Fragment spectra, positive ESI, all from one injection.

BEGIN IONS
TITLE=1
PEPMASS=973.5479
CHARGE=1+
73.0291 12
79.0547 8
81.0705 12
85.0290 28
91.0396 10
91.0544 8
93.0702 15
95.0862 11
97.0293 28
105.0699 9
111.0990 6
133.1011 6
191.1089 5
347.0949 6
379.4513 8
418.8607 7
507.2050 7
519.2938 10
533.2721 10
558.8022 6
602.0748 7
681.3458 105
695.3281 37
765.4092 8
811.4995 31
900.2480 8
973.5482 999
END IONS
Neutral losses: C6H10O5 to 811.4995. By mass alone: 133.1011 C10H13+, 105.0699 C8H9+, 95.0862 C7H11+, 93.0702 C7H9+, 91.0544 C7H7+, 91.0396 C3H7O3+, 85.0290 C4H5O2+, 81.0705 C6H9+, 79.0547 C6H7+, 73.0291 C3H5O2+. RT 13.1 min.

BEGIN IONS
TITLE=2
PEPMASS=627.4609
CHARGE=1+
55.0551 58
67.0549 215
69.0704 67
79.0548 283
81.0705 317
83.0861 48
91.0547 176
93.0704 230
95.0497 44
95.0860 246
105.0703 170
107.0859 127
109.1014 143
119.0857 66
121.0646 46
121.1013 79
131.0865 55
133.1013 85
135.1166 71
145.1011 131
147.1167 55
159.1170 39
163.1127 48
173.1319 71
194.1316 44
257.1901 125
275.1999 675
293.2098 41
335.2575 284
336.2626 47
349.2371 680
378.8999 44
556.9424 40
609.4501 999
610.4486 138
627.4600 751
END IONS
Tentative composition C39H63O6+. RT 13.2 min.
Assigned peaks: m/z 55.0551 C4H7+; m/z 67.0549 C5H7+; m/z 69.0704 C5H9+; m/z 79.0548 C6H7+; m/z 81.0705 C6H9+; m/z 83.0861 C6H11+; m/z 91.0547 C7H7+; m/z 93.0704 C7H9+; m/z 95.0497 C6H7O+; m/z 95.0860 C7H11+; m/z 105.0703 C8H9+; m/z 107.0859 C8H11+; m/z 109.1014 C8H13+; m/z 119.0857 C9H11+; m/z 121.0646 C8H9O+; m/z 121.1013 C9H13+; m/z 131.0865 C10H11+; m/z 133.1013 C10H13+; m/z 135.1166 C10H15+; m/z 145.1011 C11H13+; m/z 147.1167 C11H15+; m/z 163.1127 C11H15O+; m/z 173.1319 C13H17+; m/z 257.1901 C18H25O+; m/z 349.2371 C21H33O4+; m/z 627.4600 C39H63O6+ precursor

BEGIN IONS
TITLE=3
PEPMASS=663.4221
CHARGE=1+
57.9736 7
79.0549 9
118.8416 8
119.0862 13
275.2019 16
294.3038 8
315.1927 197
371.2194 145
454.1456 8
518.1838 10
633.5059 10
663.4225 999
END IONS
Ion C39H60NaO7+, likely [M+Na]+ of C39H60O7; structure open. RT 13.4 min.
Assigned peaks: m/z 79.0549 C6H7+; m/z 119.0862 C9H11+; m/z 275.2019 C18H27O2+; m/z 315.1927 C18H28NaO3+; m/z 371.2194 C21H32NaO4+; m/z 663.4225 C39H60NaO7+ precursor
Ranked candidates for C39H60O7 [M+Na]+: CCC=CCC1C(=O)C=CC1CCCCCCCC(=O)OCC(CO)OC(=O)CCCCCCCC1C=CC(=O)C1CC=CCC (in silico) (13%); something else (87%)

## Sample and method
Sample metadata: run type: pooled QC
Dataset: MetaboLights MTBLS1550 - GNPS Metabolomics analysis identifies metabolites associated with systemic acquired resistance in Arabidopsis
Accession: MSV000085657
